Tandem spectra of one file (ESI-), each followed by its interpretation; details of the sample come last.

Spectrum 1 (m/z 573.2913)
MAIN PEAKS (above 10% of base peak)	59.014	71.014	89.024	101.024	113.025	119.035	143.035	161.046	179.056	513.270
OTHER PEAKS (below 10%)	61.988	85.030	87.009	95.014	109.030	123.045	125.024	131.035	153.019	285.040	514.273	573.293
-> Ion C28H45O12-, likely [M+CH3COO]- of C26H42O10; structure open. Energy setting: 27.5.
Peaks:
- 59.014 = C2H3O2-
- 71.014 = C3H3O2-
- 85.030 = C4H5O2-
- 87.009 = C3H3O3-
- 89.024 = C3H5O3-
- 95.014 = C5H3O2-
- 101.024 = C4H5O3-
- 113.025 = C5H5O3-
- 119.035 = C4H7O4-
- 131.035 = C5H7O4-
- 143.035 = C6H7O4-
- 161.046 = C6H9O5-
- 179.056 = C6H11O6-
- 285.040 = C15H9O6-
- 513.270 = C26H41O10-
- 573.293 = precursor

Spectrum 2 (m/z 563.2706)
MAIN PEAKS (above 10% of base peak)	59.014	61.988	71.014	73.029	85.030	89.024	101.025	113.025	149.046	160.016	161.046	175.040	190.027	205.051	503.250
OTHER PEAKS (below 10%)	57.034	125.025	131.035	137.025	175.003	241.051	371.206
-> The ion is C26H43O13-. Energy setting: 27.5.
Peaks:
- 57.034 = C3H5O-
- 59.014 = C2H3O2-
- 71.014 = C3H3O2-
- 73.029 = C3H5O2-
- 85.030 = C4H5O2-
- 89.024 = C3H5O3-
- 101.025 = C4H5O3-
- 113.025 = C5H5O3-
- 125.025 = C6H5O3-
- 131.035 = C5H7O4-
- 137.025 = C7H5O3-
- 149.046 = C5H9O5-
- 161.046 = C6H9O5-
- 175.040 = C10H7O3-
- 190.027 = C10H6O4-•
- 205.051 = C11H9O4-
- 241.051 = C14H9O4-
- 503.250 = C24H39O11-

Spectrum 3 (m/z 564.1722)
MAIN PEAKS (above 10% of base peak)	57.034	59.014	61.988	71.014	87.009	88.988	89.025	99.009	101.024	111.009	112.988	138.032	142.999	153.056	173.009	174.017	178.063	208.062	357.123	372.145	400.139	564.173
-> Small ions: 153.056 C8H9O3-, 142.999 C5H3O5-, 111.009 C5H3O3-, 101.024 C4H5O3-, 99.009 C4H3O3-, 89.025 C3H5O3-, 87.009 C3H3O3-, 71.014 C3H3O2-, 59.014 C2H3O2-, 57.034 C3H5O-. Commonly read as 89.025 (lactate), though other structures fit. Energy setting: 27.5.

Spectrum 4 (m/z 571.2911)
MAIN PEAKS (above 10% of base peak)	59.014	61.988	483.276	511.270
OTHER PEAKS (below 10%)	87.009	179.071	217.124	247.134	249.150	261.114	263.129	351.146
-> Best ion formula, uncertain: C32H43O9-. Energy setting: 27.5.
Peaks:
- 59.014 = C2H3O2-
- 87.009 = C3H3O3-
- 179.071 = C10H11O3-
- 249.150 = C15H21O3-
- 261.114 = C15H17O4-
- 263.129 = C15H19O4-
- 483.276 = C29H39O6-
- 511.270 = C30H39O7-

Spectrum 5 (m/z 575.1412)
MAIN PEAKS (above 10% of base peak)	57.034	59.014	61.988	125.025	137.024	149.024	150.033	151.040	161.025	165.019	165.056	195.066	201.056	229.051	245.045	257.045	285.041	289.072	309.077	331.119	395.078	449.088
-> Best ion formula, uncertain: C27H27O14-. Energy setting: 27.5.
Peaks:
- 57.034 = C3H5O-
- 59.014 = C2H3O2-
- 125.025 = C6H5O3-
- 137.024 = C7H5O3-
- 149.024 = C8H5O3-
- 150.033 = C8H6O3-•
- 151.040 = C8H7O3-
- 161.025 = C9H5O3-
- 165.019 = C8H5O4-
- 165.056 = C9H9O3-
- 195.066 = C10H11O4-
- 201.056 = C12H9O3-
- 229.051 = C13H9O4-
- 285.041 = C15H9O6-
- 289.072 = C15H13O6-
- 309.077 = C18H13O5-
- 331.119 = C18H19O6-
- 395.078 = C21H15O8-
- 449.088 = C24H17O9-

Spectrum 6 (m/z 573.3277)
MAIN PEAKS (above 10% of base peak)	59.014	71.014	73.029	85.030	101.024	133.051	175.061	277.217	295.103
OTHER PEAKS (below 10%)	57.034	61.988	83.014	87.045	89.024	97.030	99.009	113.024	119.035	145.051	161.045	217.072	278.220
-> Best ion formula, uncertain: C29H49O11-. Energy setting: 27.5.
Peaks:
- 59.014 = C2H3O2-
- 71.014 = C3H3O2-
- 73.029 = C3H5O2-
- 85.030 = C4H5O2-
- 89.024 = C3H5O3-
- 97.030 = C5H5O2-
- 101.024 = C4H5O3-
- 113.024 = C5H5O3-
- 133.051 = C5H9O4-
- 145.051 = C6H9O4-
- 161.045 = C6H9O5-
- 175.061 = C7H11O5-
- 277.217 = C18H29O2-
- 295.103 = C11H19O9-

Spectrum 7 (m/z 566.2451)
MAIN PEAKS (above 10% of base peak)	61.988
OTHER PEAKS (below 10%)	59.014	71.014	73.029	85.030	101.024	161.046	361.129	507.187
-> Small ions: 101.024 C4H5O3-, 71.014 C3H3O2-, 59.014 C2H3O2-. Energy setting: 27.5.

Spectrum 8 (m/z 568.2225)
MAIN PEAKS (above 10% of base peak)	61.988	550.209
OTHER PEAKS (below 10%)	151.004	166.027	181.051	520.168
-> Formula candidates: C30H35ClN3O6- (73% of fragment height). Energy setting: 27.5.

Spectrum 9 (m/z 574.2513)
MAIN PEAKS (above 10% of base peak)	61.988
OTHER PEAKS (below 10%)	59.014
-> Formula candidates: C26H40NO13- (100% of fragment height). Energy setting: 27.5.

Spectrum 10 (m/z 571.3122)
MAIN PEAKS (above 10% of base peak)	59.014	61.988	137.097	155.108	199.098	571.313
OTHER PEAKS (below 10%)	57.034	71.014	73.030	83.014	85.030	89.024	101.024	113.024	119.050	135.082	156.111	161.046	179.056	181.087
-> Small ions: 155.108 C9H15O2-, 137.097 C9H13O-, 135.082 C9H11O-, 101.024 C4H5O3-, 89.024 C3H5O3-, 85.030 C4H5O2-, 73.030 C3H5O2-, 71.014 C3H3O2-, 59.014 C2H3O2-. Energy setting: 27.5.

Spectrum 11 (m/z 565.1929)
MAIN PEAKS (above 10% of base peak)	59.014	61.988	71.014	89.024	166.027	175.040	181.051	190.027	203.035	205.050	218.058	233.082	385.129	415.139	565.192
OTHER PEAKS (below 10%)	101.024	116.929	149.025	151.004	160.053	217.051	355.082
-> Best ion formula, uncertain: C27H33O13-. Energy setting: 27.5.
Peaks:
- 59.014 = C2H3O2-
- 71.014 = C3H3O2-
- 89.024 = C3H5O3-
- 101.024 = C4H5O3-
- 149.025 = C8H5O3-
- 166.027 = C8H6O4-•
- 175.040 = C10H7O3-
- 181.051 = C9H9O4-
- 190.027 = C10H6O4-•
- 203.035 = C11H7O4-
- 205.050 = C11H9O4-
- 217.051 = C12H9O4-
- 218.058 = C12H10O4-•
- 233.082 = C13H13O4-
- 565.192 = precursor

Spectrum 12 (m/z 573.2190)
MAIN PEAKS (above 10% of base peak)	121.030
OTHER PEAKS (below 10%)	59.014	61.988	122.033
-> Best ion formula, uncertain: C26H37O14-. Energy setting: 27.5.
Peaks:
- 59.014 = C2H3O2-
- 121.030 = C7H5O2-

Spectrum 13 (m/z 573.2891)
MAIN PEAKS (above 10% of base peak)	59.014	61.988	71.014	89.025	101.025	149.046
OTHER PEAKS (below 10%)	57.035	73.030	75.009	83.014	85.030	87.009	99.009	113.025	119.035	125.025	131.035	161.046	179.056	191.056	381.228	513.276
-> Small ions: 161.046 C6H9O5-, 119.035 C4H7O4-, 113.025 C5H5O3-, 101.025 C4H5O3-, 89.025 C3H5O3-, 85.030 C4H5O2-, 73.030 C3H5O2-, 71.014 C3H3O2-, 59.014 C2H3O2-. Commonly read as 89.025 (lactate), though other structures fit. Energy setting: 27.5.

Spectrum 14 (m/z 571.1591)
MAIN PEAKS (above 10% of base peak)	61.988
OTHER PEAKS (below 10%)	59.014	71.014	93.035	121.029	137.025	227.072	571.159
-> Formula candidates: C15H31N4O19- (87% of fragment height). Small ions: 59.014 C2H3O2-. Energy setting: 27.5.

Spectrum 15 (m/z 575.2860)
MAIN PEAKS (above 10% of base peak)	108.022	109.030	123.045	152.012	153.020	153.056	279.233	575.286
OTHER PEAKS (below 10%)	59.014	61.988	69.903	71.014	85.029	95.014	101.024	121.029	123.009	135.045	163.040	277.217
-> Ion C31H43O10-, likely [M-H]- of C31H44O10; structure open. Energy setting: 27.5.
Peaks:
- 59.014 = C2H3O2-
- 85.029 = C4H5O2-
- 108.022 = C6H4O2-•
- 109.030 = C6H5O2-
- 123.045 = C7H7O2-
- 152.012 = C7H4O4-•
- 153.020 = C7H5O4-
- 153.056 = C8H9O3-
- 277.217 = C18H29O2-
- 279.233 = C18H31O2-
- 575.286 = precursor

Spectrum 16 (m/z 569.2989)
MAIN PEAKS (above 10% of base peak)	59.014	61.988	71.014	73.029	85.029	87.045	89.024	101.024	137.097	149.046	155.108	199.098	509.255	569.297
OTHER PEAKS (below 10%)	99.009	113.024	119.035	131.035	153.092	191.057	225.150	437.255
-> Formula candidates: C30H41N4O7- (100% of fragment height). Small ions: 155.108 C9H15O2-, 149.046 C5H9O5-, 137.097 C9H13O-, 131.035 C5H7O4-, 119.035 C4H7O4-, 113.024 C5H5O3-, 101.024 C4H5O3-, 99.009 C4H3O3-, 89.024 C3H5O3-, 87.045 C4H7O2-, 85.029 C4H5O2-, 73.029 C3H5O2-, 71.014 C3H3O2-, 59.014 C2H3O2-. Commonly read as 113.024 (hexuronic acid or hexose fragment), 89.024 (lactate), though other structures fit. Energy setting: 27.5.

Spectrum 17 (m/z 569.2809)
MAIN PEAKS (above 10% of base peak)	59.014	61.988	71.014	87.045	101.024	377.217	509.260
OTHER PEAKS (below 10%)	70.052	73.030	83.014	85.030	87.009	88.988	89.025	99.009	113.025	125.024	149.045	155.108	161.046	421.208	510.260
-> Best ion formula, uncertain: C25H45O14-. Energy setting: 27.5.

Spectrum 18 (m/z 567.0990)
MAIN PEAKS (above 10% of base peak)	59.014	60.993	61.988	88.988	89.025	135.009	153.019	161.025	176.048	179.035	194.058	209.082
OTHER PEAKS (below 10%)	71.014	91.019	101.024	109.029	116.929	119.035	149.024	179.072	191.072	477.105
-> Small ions: 153.019 C7H5O4-, 119.035 C4H7O4-, 109.029 C6H5O2-, 101.024 C4H5O3-, 89.025 C3H5O3-, 71.014 C3H3O2-, 59.014 C2H3O2-. Energy setting: 27.5.

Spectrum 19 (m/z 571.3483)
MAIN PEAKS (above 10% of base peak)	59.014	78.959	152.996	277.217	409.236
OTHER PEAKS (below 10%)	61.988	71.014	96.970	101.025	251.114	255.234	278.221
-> Best ion formula, uncertain: C30H51O10-. Energy setting: 27.5.
Peaks:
- 59.014 = C2H3O2-
- 251.114 = C10H19O7-
- 277.217 = C18H29O2-

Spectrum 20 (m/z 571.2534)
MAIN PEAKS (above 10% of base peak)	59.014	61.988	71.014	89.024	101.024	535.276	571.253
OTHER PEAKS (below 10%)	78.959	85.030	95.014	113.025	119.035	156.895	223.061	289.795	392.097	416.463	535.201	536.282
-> Small ions: 119.035 C4H7O4-, 113.025 C5H5O3-, 95.014 C5H3O2-, 89.024 C3H5O3-, 85.030 C4H5O2-, 71.014 C3H3O2-, 59.014 C2H3O2-. Energy setting: 27.5.

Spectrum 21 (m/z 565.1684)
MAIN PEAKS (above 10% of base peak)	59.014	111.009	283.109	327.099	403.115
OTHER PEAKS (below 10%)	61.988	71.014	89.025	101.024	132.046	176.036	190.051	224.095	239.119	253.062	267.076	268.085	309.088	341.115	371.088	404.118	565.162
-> Best ion formula, uncertain: C25H29N2O13-. Energy setting: 27.5.
Peaks:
- 59.014 = C2H3O2-
- 71.014 = C3H3O2-
- 89.025 = C3H5O3-
- 101.024 = C4H5O3-
- 111.009 = C5H3O3-
- 132.046 = C8H6NO-
- 190.051 = C10H8NO3-
- 239.119 = C15H15N2O-
- 253.062 = C14H9N2O3-
- 283.109 = C16H15N2O3-
- 309.088 = C17H13N2O4-
- 327.099 = C17H15N2O5-
- 403.115 = C19H19N2O8-

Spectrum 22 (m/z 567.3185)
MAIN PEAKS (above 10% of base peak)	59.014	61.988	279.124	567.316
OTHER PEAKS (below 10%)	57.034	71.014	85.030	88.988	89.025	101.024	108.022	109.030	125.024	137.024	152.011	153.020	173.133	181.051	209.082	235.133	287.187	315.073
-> Small ions: 109.030 C6H5O2-, 71.014 C3H3O2-, 59.014 C2H3O2-. Energy setting: 27.5.

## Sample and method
Source given for the study: Laurus nobilis
MS platform: Q Exactive
Study: Reference metabolome of Laurus nobilis, several tissues, redundant spectra removed
